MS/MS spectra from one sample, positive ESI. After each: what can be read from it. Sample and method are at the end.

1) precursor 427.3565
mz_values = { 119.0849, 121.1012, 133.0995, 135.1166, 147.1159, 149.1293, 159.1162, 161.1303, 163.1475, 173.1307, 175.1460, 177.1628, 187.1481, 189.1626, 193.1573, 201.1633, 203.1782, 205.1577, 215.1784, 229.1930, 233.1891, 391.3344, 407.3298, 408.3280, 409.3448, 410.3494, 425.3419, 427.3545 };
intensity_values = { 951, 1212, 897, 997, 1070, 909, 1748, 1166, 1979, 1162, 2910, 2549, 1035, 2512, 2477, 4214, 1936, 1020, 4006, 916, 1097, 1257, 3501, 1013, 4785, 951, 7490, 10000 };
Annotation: C29H47O2+; most likely C29H46O2 as [M+H]+. No structure assigned. Estimated probability 0.75. Retention time: 10.2 min.

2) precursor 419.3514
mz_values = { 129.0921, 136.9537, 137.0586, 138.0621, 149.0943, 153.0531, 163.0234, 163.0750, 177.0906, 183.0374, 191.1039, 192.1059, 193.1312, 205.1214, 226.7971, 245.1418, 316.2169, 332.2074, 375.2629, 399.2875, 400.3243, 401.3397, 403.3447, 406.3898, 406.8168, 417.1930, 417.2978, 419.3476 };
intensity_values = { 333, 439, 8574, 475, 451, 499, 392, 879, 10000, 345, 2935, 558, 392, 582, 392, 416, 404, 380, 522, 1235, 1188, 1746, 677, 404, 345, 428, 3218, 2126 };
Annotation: C27H47O3+; most likely C27H46O3 as [M+H]+. No structure assigned. A better scan would help confirm this. Estimated probability 0.89. Retention time: 10.2 min.
Chance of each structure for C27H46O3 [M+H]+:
Cc1cc(O)cc2c1OC(C)(CCCC(C)CCCC(C)CCCC(C)CO)CC2 0.44
other 0.56

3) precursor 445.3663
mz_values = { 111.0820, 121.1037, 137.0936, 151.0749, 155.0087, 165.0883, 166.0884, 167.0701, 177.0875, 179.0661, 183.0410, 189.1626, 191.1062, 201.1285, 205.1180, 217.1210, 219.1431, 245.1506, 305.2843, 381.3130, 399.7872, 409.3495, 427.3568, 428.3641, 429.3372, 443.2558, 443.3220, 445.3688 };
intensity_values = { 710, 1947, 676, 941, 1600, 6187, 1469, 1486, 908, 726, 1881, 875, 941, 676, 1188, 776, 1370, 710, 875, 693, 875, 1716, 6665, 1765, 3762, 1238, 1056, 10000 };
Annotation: Assigned ions: 427.3568 C29H47O2+, 191.1062 C12H15O2+, 167.0701 C9H11O3+, 151.0749 C9H11O2+. Composition C29H49O3+; not identified further. Retention time: 10.0 min.

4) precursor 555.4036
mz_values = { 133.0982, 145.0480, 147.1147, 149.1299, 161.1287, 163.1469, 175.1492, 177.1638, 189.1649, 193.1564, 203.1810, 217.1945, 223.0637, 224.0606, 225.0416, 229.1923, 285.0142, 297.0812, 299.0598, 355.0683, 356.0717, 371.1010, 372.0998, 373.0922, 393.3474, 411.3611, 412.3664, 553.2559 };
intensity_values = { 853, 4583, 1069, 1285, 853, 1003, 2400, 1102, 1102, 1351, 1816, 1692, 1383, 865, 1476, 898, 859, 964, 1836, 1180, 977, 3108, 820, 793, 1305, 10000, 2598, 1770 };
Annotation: Best ion formula, uncertain: C35H55O5+. A better scan would help confirm this. Retention time: 10.2 min.

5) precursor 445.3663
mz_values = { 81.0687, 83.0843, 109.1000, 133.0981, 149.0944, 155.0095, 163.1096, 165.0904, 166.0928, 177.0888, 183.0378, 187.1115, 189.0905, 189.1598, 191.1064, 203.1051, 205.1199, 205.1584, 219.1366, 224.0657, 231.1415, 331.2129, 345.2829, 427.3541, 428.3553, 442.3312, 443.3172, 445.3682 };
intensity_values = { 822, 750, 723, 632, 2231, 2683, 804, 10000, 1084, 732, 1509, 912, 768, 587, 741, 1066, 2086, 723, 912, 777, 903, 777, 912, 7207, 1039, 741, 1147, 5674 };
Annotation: Assigned ions: 427.3541 C29H47O2+, 165.0904 C10H13O2+. C29H49O3+; most likely C29H48O3 as [M+H]+. No structure assigned. Likely class: Prenol lipids. Estimated probability 0.76. Retention time: 10.0 min.

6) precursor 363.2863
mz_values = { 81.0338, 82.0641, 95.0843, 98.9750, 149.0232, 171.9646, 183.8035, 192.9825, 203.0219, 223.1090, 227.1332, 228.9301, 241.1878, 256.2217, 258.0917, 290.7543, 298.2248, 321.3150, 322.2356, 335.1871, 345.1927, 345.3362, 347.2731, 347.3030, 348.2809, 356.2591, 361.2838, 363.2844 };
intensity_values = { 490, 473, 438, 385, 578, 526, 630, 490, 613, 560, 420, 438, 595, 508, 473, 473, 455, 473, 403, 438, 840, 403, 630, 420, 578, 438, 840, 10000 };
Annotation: Composition C21H40NaO3+; not identified further. This ion alone may not settle the call. Retention time: 10.2 min.

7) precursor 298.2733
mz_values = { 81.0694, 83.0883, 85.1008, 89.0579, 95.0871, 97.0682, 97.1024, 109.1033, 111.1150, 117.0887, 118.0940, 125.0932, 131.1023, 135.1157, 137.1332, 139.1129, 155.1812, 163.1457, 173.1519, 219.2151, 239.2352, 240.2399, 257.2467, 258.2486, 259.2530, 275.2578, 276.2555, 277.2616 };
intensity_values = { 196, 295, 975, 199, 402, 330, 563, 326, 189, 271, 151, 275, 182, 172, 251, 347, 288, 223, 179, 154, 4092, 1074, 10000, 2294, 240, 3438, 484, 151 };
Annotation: Composition C18H36NO2+; not identified further. A better scan would help confirm this. Estimated probability 0.92. Retention time: 10.0 min.

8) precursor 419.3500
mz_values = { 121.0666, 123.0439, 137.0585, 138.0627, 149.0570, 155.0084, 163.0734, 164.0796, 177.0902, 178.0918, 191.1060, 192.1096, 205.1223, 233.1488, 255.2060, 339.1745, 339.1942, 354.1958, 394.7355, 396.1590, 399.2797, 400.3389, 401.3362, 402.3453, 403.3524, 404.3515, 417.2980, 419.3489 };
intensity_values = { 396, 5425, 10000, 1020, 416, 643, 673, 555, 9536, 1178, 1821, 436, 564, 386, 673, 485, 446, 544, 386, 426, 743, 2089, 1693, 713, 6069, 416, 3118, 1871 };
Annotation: C27H47O3+; most likely C27H46O3 as [M+H]+. No structure assigned. Likely class: Prenol lipids. A better scan would help confirm this. Estimated probability 0.85. Retention time: 10.2 min.
Chance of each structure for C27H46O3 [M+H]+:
Cc1cc(O)cc2c1OC(C)(CCCC(C)CCCC(C)CCCC(C)CO)CC2 0.40
other 0.60

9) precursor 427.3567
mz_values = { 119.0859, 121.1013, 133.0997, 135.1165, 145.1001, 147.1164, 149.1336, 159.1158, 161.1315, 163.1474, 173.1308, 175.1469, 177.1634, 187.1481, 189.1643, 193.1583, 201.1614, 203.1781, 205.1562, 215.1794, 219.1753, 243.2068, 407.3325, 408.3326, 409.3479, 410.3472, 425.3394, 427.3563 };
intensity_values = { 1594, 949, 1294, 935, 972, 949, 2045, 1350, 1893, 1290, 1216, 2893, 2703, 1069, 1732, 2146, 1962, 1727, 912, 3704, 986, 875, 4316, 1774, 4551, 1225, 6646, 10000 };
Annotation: Main product ions: 215.1794 C16H23+, 175.1469 C13H19+. C29H47O2+; most likely C29H46O2 as [M+H]+. No structure assigned. Retention time: 10.2 min.

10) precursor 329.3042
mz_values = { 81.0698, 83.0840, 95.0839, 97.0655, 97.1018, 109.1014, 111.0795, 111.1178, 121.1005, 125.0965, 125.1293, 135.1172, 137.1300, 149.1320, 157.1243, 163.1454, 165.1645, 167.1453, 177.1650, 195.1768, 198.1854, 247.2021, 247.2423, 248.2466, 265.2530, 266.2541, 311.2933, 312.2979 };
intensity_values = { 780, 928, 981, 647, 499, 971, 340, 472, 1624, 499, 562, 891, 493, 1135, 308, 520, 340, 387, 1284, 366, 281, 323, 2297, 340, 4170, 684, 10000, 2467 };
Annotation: Composition C20H41O3+; not identified further. A better scan would help confirm this. Estimated probability 0.97. Retention time: 10.1 min.
Chance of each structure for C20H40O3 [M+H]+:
Glycol stearate, CCCCCCCCCCCCCCCCCC(=O)OCCO 0.22
omega-hydroxy-3,7,11,15-tetramethyl-hexadecanoate, CC(CO)CCCC(C)CCCC(C)CCCC(C)CC(=O)O 0.12
3-hydroxyeicosanoate, CCCCCCCCCCCCCCCCCC(O)CC(=O)O 0.05
ethyl 12-hydroxyoctadecanoate, CCCCCCC(O)CCCCCCCCCCC(=O)OCC 0.04
other 0.57

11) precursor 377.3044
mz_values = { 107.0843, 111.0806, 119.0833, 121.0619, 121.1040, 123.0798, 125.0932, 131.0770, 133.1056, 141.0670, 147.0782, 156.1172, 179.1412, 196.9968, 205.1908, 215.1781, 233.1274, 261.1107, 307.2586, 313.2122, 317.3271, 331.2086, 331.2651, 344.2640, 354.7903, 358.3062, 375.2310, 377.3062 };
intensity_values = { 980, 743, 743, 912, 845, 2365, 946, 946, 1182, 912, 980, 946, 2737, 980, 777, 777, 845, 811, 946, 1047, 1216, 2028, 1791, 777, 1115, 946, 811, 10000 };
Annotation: Fragments with one fitting formula: 111.0806 C7H11O+, 107.0843 C8H11+. Retention time: 10.2 min.

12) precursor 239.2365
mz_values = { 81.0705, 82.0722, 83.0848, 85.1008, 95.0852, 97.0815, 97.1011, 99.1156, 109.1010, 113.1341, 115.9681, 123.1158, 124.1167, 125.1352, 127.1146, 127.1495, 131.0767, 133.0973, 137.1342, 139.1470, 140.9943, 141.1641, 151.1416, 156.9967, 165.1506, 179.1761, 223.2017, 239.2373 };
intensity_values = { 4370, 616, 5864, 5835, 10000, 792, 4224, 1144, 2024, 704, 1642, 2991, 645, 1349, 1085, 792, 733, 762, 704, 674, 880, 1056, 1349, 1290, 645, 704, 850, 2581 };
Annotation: Best ion formula, uncertain: C16H31O+. Possibly formed in the source. Estimated probability 0.59. Retention time: 10.0 min.

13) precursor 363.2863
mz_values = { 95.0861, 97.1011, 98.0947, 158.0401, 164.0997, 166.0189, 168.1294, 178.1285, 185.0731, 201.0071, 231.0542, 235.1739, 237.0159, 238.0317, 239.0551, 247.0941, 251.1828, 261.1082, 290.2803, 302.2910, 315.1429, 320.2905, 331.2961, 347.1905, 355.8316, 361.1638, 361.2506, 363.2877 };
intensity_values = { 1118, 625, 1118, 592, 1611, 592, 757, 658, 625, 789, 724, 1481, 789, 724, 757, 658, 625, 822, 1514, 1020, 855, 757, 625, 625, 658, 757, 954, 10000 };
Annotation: Best ion formula, uncertain: C21H40NaO3+. This ion alone may not settle the call. Retention time: 10.2 min.

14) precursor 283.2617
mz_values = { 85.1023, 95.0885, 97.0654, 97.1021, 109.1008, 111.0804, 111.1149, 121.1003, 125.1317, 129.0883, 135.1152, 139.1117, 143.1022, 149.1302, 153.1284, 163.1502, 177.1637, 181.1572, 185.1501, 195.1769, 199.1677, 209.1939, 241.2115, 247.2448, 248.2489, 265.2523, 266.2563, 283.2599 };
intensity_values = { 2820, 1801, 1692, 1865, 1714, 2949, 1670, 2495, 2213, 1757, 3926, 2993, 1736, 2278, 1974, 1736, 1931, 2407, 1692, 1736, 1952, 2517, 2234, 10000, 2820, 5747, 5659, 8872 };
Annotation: Composition C18H35O2+; not identified further. A better scan would help confirm this. Retention time: 10.2 min.

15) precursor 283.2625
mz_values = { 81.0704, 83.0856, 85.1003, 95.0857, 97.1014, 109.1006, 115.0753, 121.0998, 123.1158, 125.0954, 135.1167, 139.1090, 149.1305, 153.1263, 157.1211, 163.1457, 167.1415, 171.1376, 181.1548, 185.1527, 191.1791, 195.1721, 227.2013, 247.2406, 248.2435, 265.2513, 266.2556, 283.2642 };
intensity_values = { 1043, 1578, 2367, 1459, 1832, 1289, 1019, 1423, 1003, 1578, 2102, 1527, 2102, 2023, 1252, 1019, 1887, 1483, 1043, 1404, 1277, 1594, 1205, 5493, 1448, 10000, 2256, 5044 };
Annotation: Formula candidates: C18H35O2+, score 0.95. Top candidate: [M+H]+ of C18H34O2. If C18H35O2+: peaks explained: 265.2513 C18H33O+, 247.2406 C18H31+. Precursor loses H2O to 265.2513, 2 H2O to 247.2406. Retention time: 10.2 min.

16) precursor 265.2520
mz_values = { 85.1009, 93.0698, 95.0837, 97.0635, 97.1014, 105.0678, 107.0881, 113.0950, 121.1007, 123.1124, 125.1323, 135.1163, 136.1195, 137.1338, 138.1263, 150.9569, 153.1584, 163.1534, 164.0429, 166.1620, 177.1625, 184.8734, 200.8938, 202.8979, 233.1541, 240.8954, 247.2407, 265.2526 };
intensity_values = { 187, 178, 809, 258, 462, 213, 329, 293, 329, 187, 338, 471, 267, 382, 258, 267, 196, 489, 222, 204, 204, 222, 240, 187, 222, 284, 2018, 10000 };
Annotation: Composition C18H33O+; not identified further. Retention time: 10.3 min.

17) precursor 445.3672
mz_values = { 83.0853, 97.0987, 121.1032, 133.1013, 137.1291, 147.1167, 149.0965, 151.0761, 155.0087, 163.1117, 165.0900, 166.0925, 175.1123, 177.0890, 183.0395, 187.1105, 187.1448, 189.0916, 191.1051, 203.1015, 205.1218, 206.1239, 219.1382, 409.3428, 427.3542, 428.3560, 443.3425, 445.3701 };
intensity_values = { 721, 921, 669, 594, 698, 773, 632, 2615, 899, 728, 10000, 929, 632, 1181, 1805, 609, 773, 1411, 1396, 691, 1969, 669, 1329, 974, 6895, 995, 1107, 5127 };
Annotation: Formula candidates: C29H49O3+, score 0.95. Precursor loses H2O to 427.3542. Fragments with one fitting formula: 163.1117 C11H15O+, 147.1167 C11H15+, 133.1013 C10H13+, 83.0853 C6H11+. Retention time: 10.1 min.

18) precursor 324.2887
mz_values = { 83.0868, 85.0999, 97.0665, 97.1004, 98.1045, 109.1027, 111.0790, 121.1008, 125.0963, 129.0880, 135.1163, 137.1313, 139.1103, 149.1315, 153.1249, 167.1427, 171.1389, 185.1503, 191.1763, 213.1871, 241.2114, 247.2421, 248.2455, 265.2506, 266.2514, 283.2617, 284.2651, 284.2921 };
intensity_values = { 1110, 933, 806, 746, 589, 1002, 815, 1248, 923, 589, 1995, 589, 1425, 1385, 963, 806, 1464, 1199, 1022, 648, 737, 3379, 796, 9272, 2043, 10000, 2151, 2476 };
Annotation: Fragment formulas: 283.2617 C18H35O2+, 265.2506 C18H33O+, 247.2421 C18H31+, 135.1163 C10H15+. Best ion formula, uncertain: C20H38NO2+. Estimated probability 0.64. Retention time: 10.3 min.

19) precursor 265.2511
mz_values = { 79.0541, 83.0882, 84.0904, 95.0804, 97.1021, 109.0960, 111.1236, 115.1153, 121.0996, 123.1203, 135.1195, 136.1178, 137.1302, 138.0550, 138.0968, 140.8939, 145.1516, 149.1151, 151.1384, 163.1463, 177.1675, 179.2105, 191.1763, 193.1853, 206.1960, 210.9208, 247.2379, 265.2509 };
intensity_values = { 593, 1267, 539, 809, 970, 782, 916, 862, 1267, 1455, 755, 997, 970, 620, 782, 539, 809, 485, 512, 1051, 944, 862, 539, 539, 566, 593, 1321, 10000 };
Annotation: Composition C18H33O+; not identified further. Retention time: 10.2 min.

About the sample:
Source: Mus musculus
Mass spectrometer: maXis
Preparation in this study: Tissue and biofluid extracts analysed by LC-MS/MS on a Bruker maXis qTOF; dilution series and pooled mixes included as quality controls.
Sample: material: feces
Title: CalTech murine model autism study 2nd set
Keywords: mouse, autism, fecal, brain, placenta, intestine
